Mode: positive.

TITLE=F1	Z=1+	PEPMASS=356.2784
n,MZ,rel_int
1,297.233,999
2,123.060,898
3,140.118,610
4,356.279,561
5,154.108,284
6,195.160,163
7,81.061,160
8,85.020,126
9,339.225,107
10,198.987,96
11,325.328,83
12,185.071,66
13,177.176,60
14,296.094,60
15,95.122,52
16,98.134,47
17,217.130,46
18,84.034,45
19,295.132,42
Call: Ion formula C20H38NO4+; adduct and structure open. This scan alone may not settle the call. Much of the strong signal is not assigned to this ion. Retention time: 247 s.

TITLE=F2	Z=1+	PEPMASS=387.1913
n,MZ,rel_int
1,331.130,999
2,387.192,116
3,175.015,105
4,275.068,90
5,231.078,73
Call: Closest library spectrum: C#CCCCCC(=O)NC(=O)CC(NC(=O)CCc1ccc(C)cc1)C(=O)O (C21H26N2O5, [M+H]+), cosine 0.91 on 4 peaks; too weak to name it. Candidate ion formulas, none certain: C19H32O6P+ (100% of fragment height). The first would be C19H31O6P as [M+H]+. If C19H32O6P+: main product ions: 331.130 C15H24O6P+, 275.068 C11H16O6P+, 231.078 C10H16O4P+, 175.015 C6H8O4P+. Neutral losses: C4H8 to 331.130. Retention time: 269 s.

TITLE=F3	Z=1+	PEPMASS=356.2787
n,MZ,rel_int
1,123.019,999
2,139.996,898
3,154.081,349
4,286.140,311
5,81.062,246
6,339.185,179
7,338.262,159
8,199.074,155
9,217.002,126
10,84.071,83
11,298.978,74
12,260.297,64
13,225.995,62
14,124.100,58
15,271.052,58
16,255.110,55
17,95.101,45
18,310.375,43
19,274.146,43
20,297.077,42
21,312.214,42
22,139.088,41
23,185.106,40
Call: Ion formula probably C20H38NO4+. This scan alone may not settle the call. Much of the strong signal is not assigned to this ion. Retention time: 198 s.

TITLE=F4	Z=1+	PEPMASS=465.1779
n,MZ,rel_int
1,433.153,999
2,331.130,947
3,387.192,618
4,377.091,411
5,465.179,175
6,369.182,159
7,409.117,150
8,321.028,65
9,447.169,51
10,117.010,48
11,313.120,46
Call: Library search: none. Candidate ion formulas, none certain: C20H35O8P2+ (100% of fragment height). The first would be C20H34O8P2 as [M+H]+. If C20H35O8P2+: peaks explained: 447.169 C20H33O7P2+, 433.153 C19H31O7P2+, 409.117 C16H27O8P2+, 377.091 C15H23O7P2+, 369.182 C19H30O5P+, 321.028 C11H15O7P2+, 313.120 C15H22O5P+. Neutral losses: CH4O to 433.153, C4H8 to 409.117. Retention time: 249 s.

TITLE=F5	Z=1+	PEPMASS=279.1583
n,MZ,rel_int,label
1,149.023,999,C8H5O3+
2,220.970,146,
3,133.086,77,
4,95.085,58,C7H11+
5,261.219,54,
6,252.928,51,
7,109.101,50,C8H13+
8,196.927,47,
9,123.116,43,C9H15+
Call: Likely formula C16H22O4 ([M+H]+, ion C16H23O4+). Likely class: Benzene and substituted derivatives. Retention time: 219 s.
Ranked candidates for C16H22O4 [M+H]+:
- Dibutyl phthalate, CCCCOC(=O)c1ccccc1C(=O)OCCCC (0.30)
- Diisobutyl phthalate, CC(C)COC(=O)c1ccccc1C(=O)OCC(C)C (0.11)
- MEHP, CCCCC(CC)COC(=O)c1ccccc1C(=O)O (0.08)
- Octyl hydrogen phthalate, CCCCCCCCOC(=O)c1ccccc1C(=O)O (0.05)
- none of these (0.46)

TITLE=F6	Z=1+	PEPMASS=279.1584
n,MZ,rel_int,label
1,149.023,999,C8H5O3+
2,220.971,148,
3,279.159,129,precursor
4,95.085,66,C7H11+
5,109.101,49,C8H13+
6,196.925,47,
7,123.117,43,C9H15+
8,261.219,43,
Call: Likely formula C16H22O4 ([M+H]+, ion C16H23O4+). Likely class: Benzene and substituted derivatives. Retention time: 195 s.
Ranked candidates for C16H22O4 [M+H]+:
- Dibutyl phthalate, CCCCOC(=O)c1ccccc1C(=O)OCCCC (0.30)
- Diisobutyl phthalate, CC(C)COC(=O)c1ccccc1C(=O)OCC(C)C (0.11)
- MEHP, CCCCC(CC)COC(=O)c1ccccc1C(=O)O (0.08)
- Octyl hydrogen phthalate, CCCCCCCCOC(=O)c1ccccc1C(=O)O (0.05)
- none of these (0.46)

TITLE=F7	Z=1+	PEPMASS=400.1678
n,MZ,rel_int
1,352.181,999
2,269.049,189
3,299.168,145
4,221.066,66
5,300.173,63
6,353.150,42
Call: Ion formula probably C21H26N3O3S+. This scan alone may not settle the call. Retention time: 179 s.

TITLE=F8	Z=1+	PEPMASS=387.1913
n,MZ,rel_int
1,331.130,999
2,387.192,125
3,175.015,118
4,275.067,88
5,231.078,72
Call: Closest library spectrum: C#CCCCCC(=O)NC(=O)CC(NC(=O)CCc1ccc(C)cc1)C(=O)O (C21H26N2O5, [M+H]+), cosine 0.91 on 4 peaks; too weak to name it. Candidate ion formulas, none certain: C19H32O6P+ (100% of fragment height); C24H28NaO3+ (100% of fragment height). The first would be C19H31O6P as [M+H]+. If C19H32O6P+: fragments: 331.130 C15H24O6P+, 275.067 C11H16O6P+, 231.078 C10H16O4P+, 175.015 C6H8O4P+. Neutral losses: C4H8 to 331.130. Retention time: 259 s.

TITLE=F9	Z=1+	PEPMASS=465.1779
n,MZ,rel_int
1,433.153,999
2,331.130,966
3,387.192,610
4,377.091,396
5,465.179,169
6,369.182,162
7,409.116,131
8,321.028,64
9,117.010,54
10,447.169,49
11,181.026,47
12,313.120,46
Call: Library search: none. Candidate ion formulas, none certain: C20H35O8P2+ (100% of fragment height). The first would be C20H34O8P2 as [M+H]+. If C20H35O8P2+: peaks explained: 447.169 C20H33O7P2+, 433.153 C19H31O7P2+, 409.116 C16H27O8P2+, 377.091 C15H23O7P2+, 369.182 C19H30O5P+, 321.028 C11H15O7P2+, 313.120 C15H22O5P+, 181.026 C5H10O5P+. Neutral losses: CH4O to 433.153, C4H8 to 409.116. Retention time: 270 s.

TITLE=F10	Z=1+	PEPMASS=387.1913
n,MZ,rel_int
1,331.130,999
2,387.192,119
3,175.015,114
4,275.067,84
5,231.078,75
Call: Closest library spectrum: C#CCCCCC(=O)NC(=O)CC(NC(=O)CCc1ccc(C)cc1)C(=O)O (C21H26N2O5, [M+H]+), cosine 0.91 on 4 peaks; too weak to name it. Candidate ion formulas, none certain: C19H32O6P+ (100% of fragment height); C24H28NaO3+ (100% of fragment height). The first would be C19H31O6P as [M+H]+. If C19H32O6P+: main product ions: 331.130 C15H24O6P+, 275.067 C11H16O6P+, 231.078 C10H16O4P+, 175.015 C6H8O4P+. Neutral losses: C4H8 to 331.130. Retention time: 248 s.

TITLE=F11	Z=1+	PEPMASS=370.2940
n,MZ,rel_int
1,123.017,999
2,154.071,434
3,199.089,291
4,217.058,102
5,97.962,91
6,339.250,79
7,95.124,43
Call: Ion formula probably C21H40NO4+. This scan alone may not settle the call. Much of the strong signal is not assigned to this ion. Retention time: 235 s.

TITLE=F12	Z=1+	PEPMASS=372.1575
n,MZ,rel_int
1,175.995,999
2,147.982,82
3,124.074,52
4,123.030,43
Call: Ion formula C19H23ClN5O+; adduct and structure open. This scan alone may not settle the call. Retention time: 224 s.

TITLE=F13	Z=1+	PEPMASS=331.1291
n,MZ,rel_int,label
1,331.130,999,precursor
2,175.015,595,C6H8O4P+
3,231.078,198,C10H16O4P+
4,275.068,180,C11H16O6P+ (C4H8 lost)
5,101.059,53,C5H9O2+
6,227.047,53,C10H12O4P+
Call: Ion formula probably C15H24O6P+. Retention time: 271 s.
Ranked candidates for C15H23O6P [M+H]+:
- CCCCOP(=O)(OCC1(CO)COC1)Oc1ccccc1 (in silico) (0.15)
- none of these (0.85)

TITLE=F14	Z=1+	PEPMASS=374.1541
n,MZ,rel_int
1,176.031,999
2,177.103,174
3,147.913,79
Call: Ion formula probably C19H23ClN5O+. The selected precursor is its M+2 isotope peak. Retention time: 226 s.

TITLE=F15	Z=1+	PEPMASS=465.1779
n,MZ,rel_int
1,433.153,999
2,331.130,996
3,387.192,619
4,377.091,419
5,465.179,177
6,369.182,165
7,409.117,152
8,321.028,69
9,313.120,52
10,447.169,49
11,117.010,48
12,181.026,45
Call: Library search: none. Candidate ion formulas, none certain: C20H35O8P2+ (100% of fragment height). The first would be C20H34O8P2 as [M+H]+. If C20H35O8P2+: peaks explained: 447.169 C20H33O7P2+, 433.153 C19H31O7P2+, 409.117 C16H27O8P2+, 377.091 C15H23O7P2+, 369.182 C19H30O5P+, 321.028 C11H15O7P2+, 313.120 C15H22O5P+, 181.026 C5H10O5P+. Neutral losses: CH4O to 433.153, C4H8 to 409.117. Retention time: 259 s.

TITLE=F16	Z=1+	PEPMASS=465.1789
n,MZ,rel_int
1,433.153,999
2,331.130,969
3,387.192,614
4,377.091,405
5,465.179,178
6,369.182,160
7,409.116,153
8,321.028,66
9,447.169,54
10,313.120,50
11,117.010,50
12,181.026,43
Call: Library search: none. Candidate ion formulas, none certain: C20H35O8P2+ (100% of fragment height). Neutral losses: CH4O to 433.153, C4H8 to 409.116. Retention time: 241 s.

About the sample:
Acquired on: LTQ Velos ETD
Method: LC-MS/MS lipidomics positive mode
Run type: pooled QC
Dataset: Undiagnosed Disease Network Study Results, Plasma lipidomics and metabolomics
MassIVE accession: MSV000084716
